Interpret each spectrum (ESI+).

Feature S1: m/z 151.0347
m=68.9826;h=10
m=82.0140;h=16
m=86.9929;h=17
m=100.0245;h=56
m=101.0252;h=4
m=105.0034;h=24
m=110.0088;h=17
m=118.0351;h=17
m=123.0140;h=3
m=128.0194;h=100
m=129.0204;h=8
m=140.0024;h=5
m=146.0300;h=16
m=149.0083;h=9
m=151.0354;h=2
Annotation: Probably not a sample metabolite as such: magnesium adduct ion, MgC5H7N2O2+. (p = 0.79). tR 0.2 min.

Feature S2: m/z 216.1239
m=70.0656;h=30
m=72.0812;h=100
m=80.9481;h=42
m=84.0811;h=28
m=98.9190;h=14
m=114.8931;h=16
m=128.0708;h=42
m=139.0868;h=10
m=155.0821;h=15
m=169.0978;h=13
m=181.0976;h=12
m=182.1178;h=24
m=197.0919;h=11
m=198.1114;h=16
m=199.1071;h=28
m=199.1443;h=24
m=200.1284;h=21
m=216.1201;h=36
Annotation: The ion is C10H18NO4+. A better scan would help confirm this. tR 0.2 min.

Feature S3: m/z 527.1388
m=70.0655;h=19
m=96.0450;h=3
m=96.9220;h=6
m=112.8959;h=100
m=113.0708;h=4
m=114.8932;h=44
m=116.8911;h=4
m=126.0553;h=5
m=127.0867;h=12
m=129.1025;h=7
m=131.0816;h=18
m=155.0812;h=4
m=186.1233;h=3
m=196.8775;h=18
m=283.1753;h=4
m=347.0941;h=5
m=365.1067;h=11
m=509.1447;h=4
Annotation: By mass alone: 131.0816 C5H11N2O2+, 129.1025 C6H13N2O+, 127.0867 C6H11N2O+, 126.0553 C6H8NO2+, 70.0655 C4H8N+. Possible markers: 70.0655 (proline immonium). tR 0.3 min.

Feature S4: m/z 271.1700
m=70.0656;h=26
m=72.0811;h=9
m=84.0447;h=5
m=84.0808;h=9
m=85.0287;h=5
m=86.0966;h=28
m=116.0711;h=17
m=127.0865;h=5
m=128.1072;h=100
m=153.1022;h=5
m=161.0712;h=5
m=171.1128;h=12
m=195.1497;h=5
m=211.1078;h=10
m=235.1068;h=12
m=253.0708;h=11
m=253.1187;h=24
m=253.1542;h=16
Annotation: By mass alone: 86.0966 C5H12N+, 85.0287 C4H5O2+, 84.0808 C5H10N+, 72.0811 C4H10N+, 70.0656 C4H8N+. Possible markers: 86.0966 (leucine or isoleucine immonium), 70.0656 (proline immonium). tR 0.7 min.

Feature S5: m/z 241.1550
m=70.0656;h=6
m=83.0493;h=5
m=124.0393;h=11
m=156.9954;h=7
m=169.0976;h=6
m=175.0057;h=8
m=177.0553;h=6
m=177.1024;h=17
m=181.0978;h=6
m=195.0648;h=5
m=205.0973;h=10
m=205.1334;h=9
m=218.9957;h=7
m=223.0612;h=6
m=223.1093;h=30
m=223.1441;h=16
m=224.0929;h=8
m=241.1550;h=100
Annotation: Tentative composition C12H21N2O3+. tR 0.8 min.

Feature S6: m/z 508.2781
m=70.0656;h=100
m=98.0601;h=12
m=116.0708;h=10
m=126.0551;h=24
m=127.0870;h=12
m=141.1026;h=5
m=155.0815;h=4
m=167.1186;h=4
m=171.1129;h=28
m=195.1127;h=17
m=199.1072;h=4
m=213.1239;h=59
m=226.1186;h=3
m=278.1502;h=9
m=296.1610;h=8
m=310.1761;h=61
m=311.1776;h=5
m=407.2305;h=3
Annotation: Tentatively CC(O)C(N)C(=O)N1CCCC1C(=O)N1CCCC1C(=O)N1CCCC1C(=O)N1CCCC1C(=O)O or a related isomer (C24H37N5O7, [M+H]+). Likely class: Polypeptides. (p = 0.67). tR 0.8 min.
Peaks: 70.0656: C4H8N+; 98.0601: C5H8NO+; 116.0708: C5H10NO2+; 126.0551: C6H8NO2+; 127.0870: C6H11N2O+; 141.1026: C7H13N2O+; 155.0815: C7H11N2O2+; 171.1129: C8H15N2O2+; 195.1127: C10H15N2O2+; 199.1072: C9H15N2O3+; 213.1239: C10H17N2O3+; 278.1502: C14H20N3O3+; 296.1610: C14H22N3O4+; 310.1761: C15H24N3O4+
Structure candidates for C24H37N5O7 [M+H]+, most likely first: CC(O)C(N)C(=O)N1CCCC1C(=O)N1CCCC1C(=O)N1CCCC1C(=O)N1CCCC1C(=O)O (67%); not listed (33%)

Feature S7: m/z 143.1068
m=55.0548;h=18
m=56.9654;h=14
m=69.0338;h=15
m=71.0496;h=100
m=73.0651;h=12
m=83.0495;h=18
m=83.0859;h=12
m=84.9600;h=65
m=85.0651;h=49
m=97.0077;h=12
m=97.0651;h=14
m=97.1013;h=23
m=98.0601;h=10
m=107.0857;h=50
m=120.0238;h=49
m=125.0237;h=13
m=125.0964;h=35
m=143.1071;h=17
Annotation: Likely formula C8H14O2 ([M+H]+, ion C8H15O2+). (p = 0.86). tR 0.9 min.
Peaks: 55.0548: C4H7+ (loss of C4H8O2); 69.0338: C4H5O+ (loss of C4H10O); 71.0496: C4H7O+ (loss of C4H8O); 73.0651: C4H9O+ (loss of C4H6O); 83.0495: C5H7O+ (loss of C3H8O); 83.0859: C6H11+ (loss of C2H4O2); 85.0651: C5H9O+ (loss of C3H6O); 97.0651: C6H9O+ (loss of C2H6O); 97.1013: C7H13+ (loss of CH2O2); 107.0857: C8H11+ (loss of 2 H2O); 125.0964: C8H13O+ (loss of H2O); 143.1071: precursor

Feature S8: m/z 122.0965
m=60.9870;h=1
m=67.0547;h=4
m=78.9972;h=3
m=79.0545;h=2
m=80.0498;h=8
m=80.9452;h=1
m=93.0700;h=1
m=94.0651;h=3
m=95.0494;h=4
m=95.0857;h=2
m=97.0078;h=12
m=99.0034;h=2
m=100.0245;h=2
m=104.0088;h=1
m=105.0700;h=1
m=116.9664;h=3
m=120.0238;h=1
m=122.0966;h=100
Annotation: The ion is C8H12N+. tR 1.0 min.

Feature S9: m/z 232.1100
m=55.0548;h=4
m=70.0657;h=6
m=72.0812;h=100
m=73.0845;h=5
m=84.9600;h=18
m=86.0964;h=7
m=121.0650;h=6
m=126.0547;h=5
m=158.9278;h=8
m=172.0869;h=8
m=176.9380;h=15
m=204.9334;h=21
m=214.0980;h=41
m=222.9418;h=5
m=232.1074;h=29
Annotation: By mass alone: 172.0869 C10H10N3+, 121.0650 C8H9O+, 86.0964 C5H12N+, 72.0812 C4H10N+, 70.0657 C4H8N+. tR 1.2 min.

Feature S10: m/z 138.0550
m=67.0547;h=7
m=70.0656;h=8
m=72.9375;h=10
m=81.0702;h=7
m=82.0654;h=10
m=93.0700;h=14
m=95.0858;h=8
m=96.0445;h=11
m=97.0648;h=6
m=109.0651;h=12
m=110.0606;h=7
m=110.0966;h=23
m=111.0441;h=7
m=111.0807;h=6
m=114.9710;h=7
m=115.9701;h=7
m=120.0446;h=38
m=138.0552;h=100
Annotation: The ion is C7H8NO2+. tR 1.2 min.

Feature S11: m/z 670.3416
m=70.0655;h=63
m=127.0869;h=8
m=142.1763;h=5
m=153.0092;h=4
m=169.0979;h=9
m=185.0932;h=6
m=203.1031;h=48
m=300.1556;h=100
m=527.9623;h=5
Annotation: By mass alone: 169.0979 C8H13N2O2+, 127.0869 C6H11N2O+, 70.0655 C4H8N+. Possible markers: 70.0655 (proline immonium). tR 1.2 min.

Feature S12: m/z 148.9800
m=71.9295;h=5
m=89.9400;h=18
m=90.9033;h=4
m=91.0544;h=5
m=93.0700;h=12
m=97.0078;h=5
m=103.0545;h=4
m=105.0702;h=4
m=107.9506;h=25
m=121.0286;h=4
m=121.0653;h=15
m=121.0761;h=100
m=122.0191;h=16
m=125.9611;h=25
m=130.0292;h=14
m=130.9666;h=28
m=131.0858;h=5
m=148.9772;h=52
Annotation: Unknown. tR 1.4 min.

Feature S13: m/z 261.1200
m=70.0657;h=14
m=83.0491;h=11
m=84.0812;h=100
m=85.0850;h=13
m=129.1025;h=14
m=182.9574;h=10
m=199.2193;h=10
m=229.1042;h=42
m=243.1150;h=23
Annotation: By mass alone: 129.1025 C6H13N2O+, 84.0812 C5H10N+, 83.0491 C5H7O+, 70.0657 C4H8N+. Possible markers: 84.0812 (lysine or pipecolate immonium). tR 1.4 min.

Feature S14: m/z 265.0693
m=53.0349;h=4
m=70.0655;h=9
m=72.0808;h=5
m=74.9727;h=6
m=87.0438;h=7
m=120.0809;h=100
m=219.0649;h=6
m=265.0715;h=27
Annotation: By mass alone: 87.0438 C4H7O2+, 72.0808 C4H10N+, 70.0655 C4H8N+. tR 1.5 min.

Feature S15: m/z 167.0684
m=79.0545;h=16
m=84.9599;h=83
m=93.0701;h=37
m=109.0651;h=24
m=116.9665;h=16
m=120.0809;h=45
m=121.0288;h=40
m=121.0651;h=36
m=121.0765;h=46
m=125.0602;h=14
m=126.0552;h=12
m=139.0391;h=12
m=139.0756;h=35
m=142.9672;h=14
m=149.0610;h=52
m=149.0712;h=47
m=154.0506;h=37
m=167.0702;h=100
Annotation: By mass alone: 139.0391 C7H7O3+, 126.0552 C6H8NO2+, 125.0602 C7H9O2+, 121.0765 C7H9N2+. tR 1.5 min.

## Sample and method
Sample origin: Homo sapiens
Acquired on: Q Exactive
Preparation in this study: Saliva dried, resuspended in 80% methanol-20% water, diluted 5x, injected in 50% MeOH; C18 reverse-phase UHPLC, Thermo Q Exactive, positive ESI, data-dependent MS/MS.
This injection: time: waking; material: saliva; extract: 80% methanol
Title: SEED - Saliva Dataset
Tags: saliva, human, SEED
